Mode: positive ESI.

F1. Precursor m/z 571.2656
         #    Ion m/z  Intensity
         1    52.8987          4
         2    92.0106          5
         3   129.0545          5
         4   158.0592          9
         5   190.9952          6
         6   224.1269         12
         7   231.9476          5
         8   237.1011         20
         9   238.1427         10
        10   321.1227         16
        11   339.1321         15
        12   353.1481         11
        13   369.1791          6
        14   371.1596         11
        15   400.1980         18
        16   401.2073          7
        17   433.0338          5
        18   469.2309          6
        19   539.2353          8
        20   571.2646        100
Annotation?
Small ions: 129.0545 C6H9O3+. Candidate ion formulas, none certain: C30H39N2O9+ 0.13. Retention time: 3.1 min.

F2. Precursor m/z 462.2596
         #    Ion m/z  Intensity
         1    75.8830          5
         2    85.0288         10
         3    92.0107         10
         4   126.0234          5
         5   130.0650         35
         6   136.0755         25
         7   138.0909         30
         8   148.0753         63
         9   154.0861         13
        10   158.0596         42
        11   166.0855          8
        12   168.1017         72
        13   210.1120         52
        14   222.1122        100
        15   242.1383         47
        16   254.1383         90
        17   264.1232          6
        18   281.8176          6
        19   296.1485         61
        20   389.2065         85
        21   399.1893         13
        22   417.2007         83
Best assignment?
Neutral losses: C2H7N to 417.2007. Small ions: 154.0861 C8H12NO2+, 136.0755 C8H10NO+, 130.0650 C9H8N+, 85.0288 C4H5O2+. Commonly read as 136.0755 (tyrosine immonium), 130.0650 (indole methylene), though other structures fit. Candidate ion formulas, none certain: C24H36N3O6+ 0.25. Retention time: 3.0 min.

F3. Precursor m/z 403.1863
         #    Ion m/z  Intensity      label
         1    93.0697          5    C7H9+
         2   106.0648          6   C7H8N+
         3   107.0484          5   C7H7O+
         4   108.0808          7  C7H10N+
         5   130.0648         22   C9H8N+
         6   148.0386          5 C8H6NO2+
         7   148.0754         35 C9H10NO+
         8   168.0647          5 C8H10NO3+
         9   184.0959          6 C9H14NO3+
        10   188.0340          8 C10H6NO3+
        11   196.0967         10 C10H14NO3+
        12   199.0492         18 C11H7N2O2+
        13   217.0603         11 C11H9N2O3+ (loss of C10H18O3)
        14   224.0911        100 C11H14NO4+ (loss of C10H13NO2)
        15   236.0920         19 C12H14NO4+ (loss of C9H13NO2)
        16   256.1179         25 C12H18NO5+ (loss of C9H9NO)
        17   268.1176         10 C13H18NO5+ (loss of C8H9NO)
        18   278.1035          6 C14H16NO5+ (loss of C7H11NO)
        19   310.1272          6 C15H20NO6+ (loss of C6H7N)
        20   311.1690          5
        21   353.1138         13
        22   403.1841         26 precursor
What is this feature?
Ion C21H27N2O6+, likely [M+H]+ of C21H26N2O6; structure open. Retention time: 3.0 min.

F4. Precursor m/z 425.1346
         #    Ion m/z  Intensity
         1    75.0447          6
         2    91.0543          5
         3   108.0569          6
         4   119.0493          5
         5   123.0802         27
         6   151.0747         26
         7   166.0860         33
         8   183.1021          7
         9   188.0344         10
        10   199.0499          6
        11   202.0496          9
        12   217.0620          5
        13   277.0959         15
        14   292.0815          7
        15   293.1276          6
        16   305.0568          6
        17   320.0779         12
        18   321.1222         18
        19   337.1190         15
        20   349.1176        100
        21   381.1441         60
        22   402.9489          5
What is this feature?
Neutral losses: CO2 to 381.1441. Candidate ion formulas, none certain: C22H21N2O7+ 0.64. If right, neutral C22H20N2O7, [M+H]+. If C22H21N2O7+: fragment formulas: 381.1441 C21H21N2O5+, 349.1176 C20H17N2O4+, 337.1190 C19H17N2O4+, 321.1222 C19H17N2O3+, 320.0779 C15H14NO7+, 305.0568 C17H9N2O4+, 293.1276 C18H17N2O2+, 292.0815 C14H14NO6+, 277.0959 C17H13N2O2+, 202.0496 C11H8NO3+, 199.0499 C11H7N2O2+, 188.0344 C10H6NO3+, 183.1021 C10H15O3+, 166.0860 C9H12NO2+, 151.0747 C9H11O2+, 123.0802 C8H11O+, 119.0493 C8H7O+, 91.0543 C7H7+, 75.0447 C3H7O2+. Retention time: 3.2 min.

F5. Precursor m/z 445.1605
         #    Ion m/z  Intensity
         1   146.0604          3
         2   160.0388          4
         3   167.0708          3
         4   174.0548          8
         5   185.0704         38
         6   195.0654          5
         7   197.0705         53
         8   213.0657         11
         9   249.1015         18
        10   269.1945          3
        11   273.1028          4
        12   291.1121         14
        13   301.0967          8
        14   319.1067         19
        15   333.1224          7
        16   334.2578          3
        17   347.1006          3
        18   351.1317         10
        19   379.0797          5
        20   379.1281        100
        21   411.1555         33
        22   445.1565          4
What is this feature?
Candidate ion formulas, none certain: C22H25N2O8+ 0.57. If right, neutral C22H24N2O8, [M+H]+. If C22H25N2O8+: fragments: 379.1281 C21H19N2O5+, 333.1224 C20H17N2O3+, 319.1067 C19H15N2O3+, 301.0967 C19H13N2O2+, 291.1121 C18H15N2O2+, 249.1015 C16H13N2O+, 213.0657 C12H9N2O2+, 197.0705 C12H9N2O+, 195.0654 C10H11O4+, 185.0704 C11H9N2O+, 174.0548 C10H8NO2+. Retention time: 3.2 min.

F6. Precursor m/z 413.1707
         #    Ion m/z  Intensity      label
         1    91.0544          9    C7H7+
         2   109.0646         11   C7H9O+
         3   123.0800        100  C8H11O+
         4   141.0905          9 C8H13O2+
         5   151.0749         13 C9H11O2+
         6   169.0857         11 C9H13O3+
         7   183.1011         27 C10H15O3+
         8   185.0704         23 C11H9N2O+
         9   197.0698         26 C12H9N2O+
        10   251.1174         38 C16H15N2O+ (loss of C6H10O5)
        11   279.1119          9 C17H15N2O2+ (loss of C5H10O4)
        12   303.1115         19 C19H15N2O2+ (loss of C3H10O4)
        13   321.1228          8 C19H17N2O3+ (loss of C3H8O3)
        14   331.1065         13 C20H15N2O3+ (loss of C2H10O3)
        15   335.1374         22 C20H19N2O3+ (loss of C2H6O3)
        16   349.1175          9 C20H17N2O4+ (loss of C2H8O2)
        17   353.1484          9 C20H21N2O4+ (loss of C2H4O2)
        18   363.1330         41 C21H19N2O4+ (loss of CH6O2)
        19   367.1647         20 C21H23N2O4+ (loss of CH2O2)
        20   381.1435         54 C21H21N2O5+ (loss of CH4O)
        21   395.1597         29 C22H23N2O5+ (loss of H2O)
        22   413.1694         45 precursor
Which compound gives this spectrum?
Ion C22H25N2O6+, likely [M+H]+ of C22H24N2O6; structure open. Retention time: 3.2 min.

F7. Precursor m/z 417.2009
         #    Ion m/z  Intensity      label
         1   108.0806          6  C7H10N+
         2   110.0963         12  C7H12N+
         3   130.0647         26   C9H8N+
         4   144.0442          9  C9H6NO+
         5   144.0803         17 C10H10N+
         6   158.0599         54 C10H8NO+
         7   159.0652          4
         8   168.1016         15 C9H14NO2+
         9   170.0594          8 C11H8NO+
        10   171.0913          7 C11H11N2+
        11   187.0861          5 C11H11N2O+
        12   194.1173          6 C11H16NO2+
        13   199.0863        100 C12H11N2O+
        14   210.1117          8 C11H16NO3+
        15   225.1017          6 C14H13N2O+ (loss of C8H16O5)
        16   283.1430          5 C17H19N2O2+ (loss of C5H10O4)
        17   357.1775          5
        18   371.1625         11
        19   376.1688         20
        20   376.6714         13
        21   385.1736          9 C21H25N2O5+ (loss of CH4O)
        22   399.1502          4
What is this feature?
Ion C22H29N2O6+, likely [M+H]+ of C22H28N2O6; structure open. A better scan would help confirm this. Retention time: 3.2 min.

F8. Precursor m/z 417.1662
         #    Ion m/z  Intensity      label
         1   111.0434          7  C6H7O2+
         2   130.0647         16   C9H8N+
         3   136.0758         10 C8H10NO+
         4   138.0910         17 C8H12NO+
         5   139.0749         18 C8H11O2+
         6   144.0441         57  C9H6NO+
         7   148.0753         28 C9H10NO+
         8   154.0858         30 C8H12NO2+
         9   158.0598         21 C10H8NO+
        10   168.1016        100 C9H14NO2+
        11   172.0393         18 C10H6NO2+
        12   196.0962         33 C10H14NO3+
        13   210.1117         30 C11H16NO3+
        14   214.1073          9 C10H16NO4+
        15   222.1118         45 C12H16NO3+ (loss of C9H9NO4)
        16   228.1228         31 C11H18NO4+ (loss of C10H7NO3)
        17   242.1375         14 C12H20NO4+ (loss of C9H5NO3)
        18   254.1384         37 C13H20NO4+ (loss of C8H5NO3)
        19   280.1182         14 C14H18NO5+ (loss of C7H7NO2)
        20   296.1476         27 C15H22NO5+ (loss of C6H3NO2)
        21   389.2067         36
        22   399.1535         12 C21H23N2O6+ (loss of H2O)
What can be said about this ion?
Best ion formula, uncertain: C21H25N2O7+. Retention time: 3.1 min.

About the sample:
Acquired on: LTQ Orbitrap
Run type: standard
Material: pure plant-isolated natural compound
Method: positive mode, LTQ Orbitrap
Study: MSMS-Chooser-[PF017811-01]
